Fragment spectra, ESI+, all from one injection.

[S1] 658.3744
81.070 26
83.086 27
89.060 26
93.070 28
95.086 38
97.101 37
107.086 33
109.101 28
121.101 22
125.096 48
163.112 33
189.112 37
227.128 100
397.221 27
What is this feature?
Fragments with one fitting formula: 163.112 C11H15O+, 125.096 C8H13O+, 121.101 C9H13+, 109.101 C8H13+, 107.086 C8H11+, 97.101 C7H13+, 95.086 C7H11+, 93.070 C7H9+, 89.060 C4H9O2+, 83.086 C6H11+, 81.070 C6H9+. Possible markers: 89.060 (polyethylene glycol unit). Formula: undetermined. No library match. Observed at 5.6 min.

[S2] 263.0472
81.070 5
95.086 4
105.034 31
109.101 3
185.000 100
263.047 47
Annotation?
Mass differences fit C6H6 to 185.000. Candidate ion formulas, none certain: C13H12O4P+, score 0.69; C14H12ClO3+, score 0.17; C15H12KO2+, score 0.09. If right, neutral C13H11O4P, [M+H]+. If C13H12O4P+: main product ions: 185.000 C7H6O4P+, 105.034 C7H5O+. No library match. Observed at 5.6 min.

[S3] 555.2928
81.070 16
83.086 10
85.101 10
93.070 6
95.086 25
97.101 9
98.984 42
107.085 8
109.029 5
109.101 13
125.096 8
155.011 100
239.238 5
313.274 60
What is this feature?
Likely the lipid LPI 16:0 (C25H49O12P, [M+H-H2O]+). Observed at 5.6 min.
Annotated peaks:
- m/z 81.070 C6H9+
- m/z 83.086 C6H11+
- m/z 85.101 C6H13+
- m/z 93.070 C7H9+
- m/z 95.086 C7H11+
- m/z 97.101 C7H13+
- m/z 98.984 H4O4P+
- m/z 107.085 C8H11+
- m/z 109.029 C6H5O2+
- m/z 109.101 C8H13+
- m/z 125.096 C8H13O+
- m/z 155.011 C3H8O5P+
- m/z 239.238 C16H31O+
- m/z 313.274 C19H37O3+

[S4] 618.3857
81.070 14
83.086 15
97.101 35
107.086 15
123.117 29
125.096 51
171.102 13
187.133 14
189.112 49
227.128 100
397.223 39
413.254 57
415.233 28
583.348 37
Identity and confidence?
Tentative composition C31H56NO11+. Observed at 5.6 min.
Annotated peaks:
- m/z 81.070 C6H9+
- m/z 83.086 C6H11+
- m/z 97.101 C7H13+
- m/z 107.086 C8H11+
- m/z 123.117 C9H15+
- m/z 125.096 C8H13O+
- m/z 171.102 C9H15O3+
- m/z 187.133 C10H19O3+
- m/z 189.112 C9H17O4+
- m/z 227.128 C12H19O4+
- m/z 397.223 C21H33O7+
- m/z 413.254 C22H37O7+
- m/z 415.233 C21H35O8+
- m/z 583.348 C31H51O10+ (loss of H2O + NH3)

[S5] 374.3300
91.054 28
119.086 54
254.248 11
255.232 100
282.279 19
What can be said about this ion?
Fragments with one fitting formula: 119.086 C9H11+, 91.054 C7H7+. Possible markers: 91.054 (benzyl or tropylium). Formula: undetermined. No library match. Observed at 5.6 min.

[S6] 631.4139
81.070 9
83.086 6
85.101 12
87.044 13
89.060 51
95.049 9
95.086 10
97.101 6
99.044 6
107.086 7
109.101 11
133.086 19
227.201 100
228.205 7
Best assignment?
Fragments with one fitting formula: 133.086 C6H13O3+, 109.101 C8H13+, 107.086 C8H11+, 99.044 C5H7O2+, 97.101 C7H13+, 95.086 C7H11+, 95.049 C6H7O+, 89.060 C4H9O2+, 87.044 C4H7O2+, 85.101 C6H13+, 83.086 C6H11+, 81.070 C6H9+. Possible markers: 133.086 (polyethylene glycol unit), 89.060 (polyethylene glycol unit). Formula: undetermined. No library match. Observed at 5.8 min.

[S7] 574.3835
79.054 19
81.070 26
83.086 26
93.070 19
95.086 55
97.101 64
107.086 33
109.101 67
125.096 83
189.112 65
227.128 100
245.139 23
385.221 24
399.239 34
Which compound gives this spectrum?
Fragments with one fitting formula: 125.096 C8H13O+, 109.101 C8H13+, 107.086 C8H11+, 97.101 C7H13+, 95.086 C7H11+, 93.070 C7H9+, 83.086 C6H11+, 81.070 C6H9+, 79.054 C6H7+. Candidate ion formulas, none certain: C30H53N3NaO6+, score 0.15. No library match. Observed at 5.8 min.

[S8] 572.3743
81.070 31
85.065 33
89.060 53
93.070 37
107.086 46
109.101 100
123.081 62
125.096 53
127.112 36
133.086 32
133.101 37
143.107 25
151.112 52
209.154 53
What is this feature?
Fragments with one fitting formula: 151.112 C10H15O+, 143.107 C8H15O2+, 133.101 C10H13+, 133.086 C6H13O3+, 127.112 C8H15O+, 125.096 C8H13O+, 123.081 C8H11O+, 109.101 C8H13+, 107.086 C8H11+, 93.070 C7H9+, 89.060 C4H9O2+, 85.065 C5H9O+, 81.070 C6H9+. Possible markers: 133.086 (polyethylene glycol unit), 89.060 (polyethylene glycol unit). Formula: undetermined. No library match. Observed at 5.8 min.

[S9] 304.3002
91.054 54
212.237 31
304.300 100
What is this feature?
Benzododecinium, CCCCCCCCCCCC[N+](C)(C)Cc1ccccc1 or a close isomer (C21H38N, [M]+). Observed at 5.8 min.
Annotated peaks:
- m/z 91.054 C7H7+
- m/z 212.237 C14H30N+ (loss of C7H8)
- m/z 304.300 C21H38N+ (precursor)
Structure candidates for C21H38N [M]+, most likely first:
- Benzododecinium, CCCCCCCCCCCC[N+](C)(C)Cc1ccccc1, p=0.97
- something else, p=0.03

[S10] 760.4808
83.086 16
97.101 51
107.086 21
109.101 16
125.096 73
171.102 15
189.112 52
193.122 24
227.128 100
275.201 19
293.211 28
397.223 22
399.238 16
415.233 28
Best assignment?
Fragments with one fitting formula: 171.102 C9H15O3+, 125.096 C8H13O+, 109.101 C8H13+, 107.086 C8H11+, 97.101 C7H13+, 83.086 C6H11+. Formula: undetermined. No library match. Observed at 5.8 min.

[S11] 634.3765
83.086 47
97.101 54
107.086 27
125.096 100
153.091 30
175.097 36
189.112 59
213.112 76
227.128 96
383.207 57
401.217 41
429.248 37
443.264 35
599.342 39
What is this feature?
Fragments with one fitting formula: 125.096 C8H13O+, 107.086 C8H11+, 97.101 C7H13+, 83.086 C6H11+. Formula: undetermined. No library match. Observed at 5.8 min.

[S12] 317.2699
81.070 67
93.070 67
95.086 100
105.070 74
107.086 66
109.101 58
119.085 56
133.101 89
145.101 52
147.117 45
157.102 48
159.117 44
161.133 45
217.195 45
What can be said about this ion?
Tentative composition C18H37O4+. This scan alone may not settle the call. Observed at 5.8 min.
Annotated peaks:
- m/z 81.070 C6H9+
- m/z 93.070 C7H9+
- m/z 95.086 C7H11+
- m/z 105.070 C8H9+
- m/z 107.086 C8H11+
- m/z 109.101 C8H13+
- m/z 119.085 C9H11+
- m/z 133.101 C10H13+
- m/z 145.101 C11H13+
- m/z 147.117 C11H15+
- m/z 159.117 C12H15+
- m/z 161.133 C12H17+
- m/z 217.195 C16H25+

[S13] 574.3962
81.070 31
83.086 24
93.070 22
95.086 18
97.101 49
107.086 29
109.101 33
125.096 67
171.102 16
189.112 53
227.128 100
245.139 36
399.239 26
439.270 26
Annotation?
Candidate ion formulas, none certain: C30H56NO9+, score 0.80. If C30H56NO9+: peaks explained: 399.239 C21H35O7+, 245.139 C12H21O5+, 227.128 C12H19O4+, 189.112 C9H17O4+, 171.102 C9H15O3+, 125.096 C8H13O+, 109.101 C8H13+, 107.086 C8H11+, 97.101 C7H13+, 95.086 C7H11+, 93.070 C7H9+, 83.086 C6H11+, 81.070 C6H9+. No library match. Observed at 5.8 min.

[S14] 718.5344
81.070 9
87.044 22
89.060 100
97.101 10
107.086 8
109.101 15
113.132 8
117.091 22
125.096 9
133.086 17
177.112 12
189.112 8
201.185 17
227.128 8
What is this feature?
Fragments with one fitting formula: 133.086 C6H13O3+, 125.096 C8H13O+, 117.091 C6H13O2+, 113.132 C8H17+, 109.101 C8H13+, 107.086 C8H11+, 97.101 C7H13+, 89.060 C4H9O2+, 87.044 C4H7O2+, 81.070 C6H9+. Possible markers: 133.086 (polyethylene glycol unit), 89.060 (polyethylene glycol unit). Formula: undetermined. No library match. Observed at 5.8 min.

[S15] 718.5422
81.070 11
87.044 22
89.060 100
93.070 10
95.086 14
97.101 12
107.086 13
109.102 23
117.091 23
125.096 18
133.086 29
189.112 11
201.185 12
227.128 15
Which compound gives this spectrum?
Tentative composition C39H77NO8P+. Observed at 5.9 min.
Annotated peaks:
- m/z 81.070 C6H9+
- m/z 87.044 C4H7O2+
- m/z 93.070 C7H9+
- m/z 95.086 C7H11+
- m/z 97.101 C7H13+
- m/z 107.086 C8H11+
- m/z 109.102 C8H13+
- m/z 117.091 C6H13O2+
- m/z 125.096 C8H13O+
- m/z 189.112 C9H17O4+
- m/z 201.185 C12H25O2+
- m/z 227.128 C12H19O4+

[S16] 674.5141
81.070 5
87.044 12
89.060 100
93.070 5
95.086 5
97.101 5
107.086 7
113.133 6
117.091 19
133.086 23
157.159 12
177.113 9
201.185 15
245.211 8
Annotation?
Fragments with one fitting formula: 157.159 C10H21O+, 133.086 C6H13O3+, 117.091 C6H13O2+, 113.133 C8H17+, 107.086 C8H11+, 97.101 C7H13+, 95.086 C7H11+, 93.070 C7H9+, 89.060 C4H9O2+, 87.044 C4H7O2+, 81.070 C6H9+. Possible markers: 133.086 (polyethylene glycol unit), 89.060 (polyethylene glycol unit). Formula: undetermined. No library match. Observed at 5.9 min.

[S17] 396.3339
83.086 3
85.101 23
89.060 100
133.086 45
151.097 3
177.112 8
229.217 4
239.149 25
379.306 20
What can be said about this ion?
[M+NH4]+ of C20H42O6; a weak lead is 2-[2-[2-[2-(2-decoxyethoxy)ethoxy]ethoxy]ethoxy]ethanol, CCCCCCCCCCOCCOCCOCCOCCOCCO or something close to it. Observed at 5.9 min.
Annotated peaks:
- m/z 85.101 C6H13+
- m/z 89.060 C4H9O2+
- m/z 133.086 C6H13O3+
- m/z 177.112 C8H17O4+
- m/z 239.149 C10H23O6+
- m/z 379.306 C20H43O6+ (loss of NH3)
Structure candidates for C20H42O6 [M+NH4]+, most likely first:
- 2-[2-[2-[2-(2-decoxyethoxy)ethoxy]ethoxy]ethoxy]ethanol, CCCCCCCCCCOCCOCCOCCOCCOCCO, p=0.51
- CCCCC(C)CCCCOCCOCCOCCOCCOCCO, p=0.06
- CCCCCCC(C)CCOCCOCCOCCOCCOCCO, p=0.05
- CC(C)CCCCCCCOCCOCCOCCOCCOCCO, p=0.04
- CCCCCC(C)CCCOCCOCCOCCOCCOCCO, p=0.04
- something else, p=0.30

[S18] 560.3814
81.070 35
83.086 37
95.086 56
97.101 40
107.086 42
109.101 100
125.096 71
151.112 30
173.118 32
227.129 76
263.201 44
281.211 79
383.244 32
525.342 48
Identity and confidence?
Tentative composition C29H54NO9+. Observed at 5.9 min.
Annotated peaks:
- m/z 81.070 C6H9+
- m/z 83.086 C6H11+
- m/z 95.086 C7H11+
- m/z 97.101 C7H13+
- m/z 107.086 C8H11+
- m/z 109.101 C8H13+
- m/z 125.096 C8H13O+
- m/z 151.112 C10H15O+
- m/z 173.118 C9H17O3+
- m/z 227.129 C12H19O4+
- m/z 263.201 C17H27O2+
- m/z 281.211 C17H29O3+
- m/z 383.244 C21H35O6+
- m/z 525.342 C29H49O8+ (loss of H2O + NH3)

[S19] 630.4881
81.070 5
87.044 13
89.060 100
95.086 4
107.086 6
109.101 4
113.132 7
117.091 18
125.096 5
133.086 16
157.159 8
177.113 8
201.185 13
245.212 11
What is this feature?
Fragments with one fitting formula: 157.159 C10H21O+, 133.086 C6H13O3+, 117.091 C6H13O2+, 113.132 C8H17+, 107.086 C8H11+, 89.060 C4H9O2+, 87.044 C4H7O2+, 81.070 C6H9+. Possible markers: 133.086 (polyethylene glycol unit), 89.060 (polyethylene glycol unit). Formula: undetermined. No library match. Observed at 5.9 min.

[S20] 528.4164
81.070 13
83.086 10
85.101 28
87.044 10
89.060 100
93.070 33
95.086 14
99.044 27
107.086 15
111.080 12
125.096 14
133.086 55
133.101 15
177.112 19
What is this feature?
Fragments with one fitting formula: 133.101 C10H13+, 133.086 C6H13O3+, 125.096 C8H13O+, 111.080 C7H11O+, 107.086 C8H11+, 99.044 C5H7O2+, 95.086 C7H11+, 93.070 C7H9+, 89.060 C4H9O2+, 87.044 C4H7O2+, 85.101 C6H13+, 83.086 C6H11+, 81.070 C6H9+. Possible markers: 133.086 (polyethylene glycol unit), 89.060 (polyethylene glycol unit). Formula: undetermined. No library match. Observed at 5.9 min.

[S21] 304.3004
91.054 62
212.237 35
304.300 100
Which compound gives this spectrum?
Benzododecinium, CCCCCCCCCCCC[N+](C)(C)Cc1ccccc1 or a close isomer (C21H38N, [M]+). Likely class: Benzene and substituted derivatives. Observed at 5.9 min.
Annotated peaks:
- m/z 91.054 C7H7+
- m/z 212.237 C14H30N+ (loss of C7H8)
- m/z 304.300 C21H38N+ (precursor)
Structure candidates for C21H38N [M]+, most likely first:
- Benzododecinium, CCCCCCCCCCCC[N+](C)(C)Cc1ccccc1, p=0.97
- something else, p=0.03

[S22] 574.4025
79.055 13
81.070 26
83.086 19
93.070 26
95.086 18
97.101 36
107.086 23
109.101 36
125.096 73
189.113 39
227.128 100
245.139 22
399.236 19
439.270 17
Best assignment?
Fragments with one fitting formula: 125.096 C8H13O+, 109.101 C8H13+, 107.086 C8H11+, 97.101 C7H13+, 95.086 C7H11+, 93.070 C7H9+, 83.086 C6H11+, 81.070 C6H9+, 79.055 C6H7+. Formula: undetermined. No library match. Observed at 5.9 min.

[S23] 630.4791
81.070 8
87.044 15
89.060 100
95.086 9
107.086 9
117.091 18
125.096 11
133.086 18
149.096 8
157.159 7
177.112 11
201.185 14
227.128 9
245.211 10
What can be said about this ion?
Tentative composition C31H68NO11+. Observed at 5.9 min.
Annotated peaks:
- m/z 81.070 C6H9+
- m/z 87.044 C4H7O2+
- m/z 89.060 C4H9O2+
- m/z 95.086 C7H11+
- m/z 107.086 C8H11+
- m/z 117.091 C6H13O2+
- m/z 125.096 C8H13O+
- m/z 133.086 C6H13O3+
- m/z 149.096 C10H13O+
- m/z 157.159 C10H21O+
- m/z 177.112 C8H17O4+
- m/z 201.185 C12H25O2+
- m/z 227.128 C12H19O4+
- m/z 245.211 C14H29O3+

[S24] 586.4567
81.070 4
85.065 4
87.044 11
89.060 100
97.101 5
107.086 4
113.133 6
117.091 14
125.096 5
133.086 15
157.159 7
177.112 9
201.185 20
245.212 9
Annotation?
Fragments with one fitting formula: 157.159 C10H21O+, 133.086 C6H13O3+, 117.091 C6H13O2+, 113.133 C8H17+, 89.060 C4H9O2+, 87.044 C4H7O2+. Possible markers: 133.086 (polyethylene glycol unit), 89.060 (polyethylene glycol unit). Formula: undetermined. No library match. Observed at 5.9 min.

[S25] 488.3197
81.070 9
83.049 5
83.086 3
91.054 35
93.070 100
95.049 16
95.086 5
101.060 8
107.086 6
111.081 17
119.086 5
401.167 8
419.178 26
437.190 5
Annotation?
Fragments with one fitting formula: 111.081 C7H11O+, 107.086 C8H11+, 101.060 C5H9O2+, 95.049 C6H7O+, 93.070 C7H9+, 91.054 C7H7+, 83.049 C5H7O+, 81.070 C6H9+. Possible markers: 91.054 (benzyl or tropylium). Candidate ion formulas, none certain: C29H46NO3S+, score 0.29. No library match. Observed at 5.9 min.

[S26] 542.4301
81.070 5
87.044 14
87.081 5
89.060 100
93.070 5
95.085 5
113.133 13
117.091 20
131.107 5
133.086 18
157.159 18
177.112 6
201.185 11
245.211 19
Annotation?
Fragments with one fitting formula: 157.159 C10H21O+, 133.086 C6H13O3+, 117.091 C6H13O2+, 113.133 C8H17+, 93.070 C7H9+, 89.060 C4H9O2+, 87.044 C4H7O2+. Possible markers: 133.086 (polyethylene glycol unit), 89.060 (polyethylene glycol unit). Formula: undetermined. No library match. Observed at 5.9 min.

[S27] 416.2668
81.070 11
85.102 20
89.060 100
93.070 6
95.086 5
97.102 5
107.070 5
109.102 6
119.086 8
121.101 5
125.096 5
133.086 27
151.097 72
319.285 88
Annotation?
[M+NH4]+ of C18H38O7S; a weak lead is 2-[2-(2-dodecoxyethoxy)ethoxy]ethyl hydrogen sulfate, CCCCCCCCCCCCOCCOCCOCCOS(=O)(=O)O or something close to it. Likely class: Organic sulfuric acids and derivatives. Observed at 6.0 min.
Annotated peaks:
- m/z 81.070 C6H9+
- m/z 85.102 C6H13+
- m/z 89.060 C4H9O2+
- m/z 93.070 C7H9+
- m/z 95.086 C7H11+
- m/z 97.102 C7H13+
- m/z 107.070 C4H11O3+
- m/z 109.102 C8H13+
- m/z 119.086 C9H11+
- m/z 121.101 C9H13+
- m/z 125.096 C8H13O+
- m/z 133.086 C6H13O3+
- m/z 151.097 C6H15O4+
- m/z 319.285 C18H39O4+ (loss of H3NO3S)
Structure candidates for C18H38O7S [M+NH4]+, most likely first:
- 2-[2-(2-dodecoxyethoxy)ethoxy]ethyl hydrogen sulfate, CCCCCCCCCCCCOCCOCCOCCOS(=O)(=O)O, p=0.68
- something else, p=0.32

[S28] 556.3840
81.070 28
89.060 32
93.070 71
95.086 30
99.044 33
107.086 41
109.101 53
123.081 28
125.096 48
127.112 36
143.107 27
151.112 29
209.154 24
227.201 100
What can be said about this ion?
Tentative composition C30H54NO8+. Another ion of the same compound would help confirm this. Observed at 6.0 min.
Annotated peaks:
- m/z 81.070 C6H9+
- m/z 93.070 C7H9+
- m/z 95.086 C7H11+
- m/z 99.044 C5H7O2+
- m/z 107.086 C8H11+
- m/z 109.101 C8H13+
- m/z 123.081 C8H11O+
- m/z 125.096 C8H13O+
- m/z 127.112 C8H15O+
- m/z 143.107 C8H15O2+
- m/z 151.112 C10H15O+
- m/z 209.154 C13H21O2+
- m/z 227.201 C14H27O2+

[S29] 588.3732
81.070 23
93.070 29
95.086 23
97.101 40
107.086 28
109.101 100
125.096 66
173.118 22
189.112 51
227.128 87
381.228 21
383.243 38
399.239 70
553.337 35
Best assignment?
Tentative composition C30H54NO10+. Observed at 6.0 min.
Annotated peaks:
- m/z 81.070 C6H9+
- m/z 93.070 C7H9+
- m/z 95.086 C7H11+
- m/z 97.101 C7H13+
- m/z 107.086 C8H11+
- m/z 109.101 C8H13+
- m/z 125.096 C8H13O+
- m/z 173.118 C9H17O3+
- m/z 189.112 C9H17O4+
- m/z 227.128 C12H19O4+
- m/z 381.228 C21H33O6+
- m/z 383.243 C21H35O6+
- m/z 399.239 C21H35O7+
- m/z 553.337 C30H49O9+ (loss of H2O + NH3)

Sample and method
Organism listed for the study: Homo sapiens
MS platform: Q Exactive
Preparation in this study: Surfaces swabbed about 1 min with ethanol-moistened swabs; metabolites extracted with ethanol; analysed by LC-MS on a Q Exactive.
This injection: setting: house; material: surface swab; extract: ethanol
Project: Homechem LCMS data
Keywords: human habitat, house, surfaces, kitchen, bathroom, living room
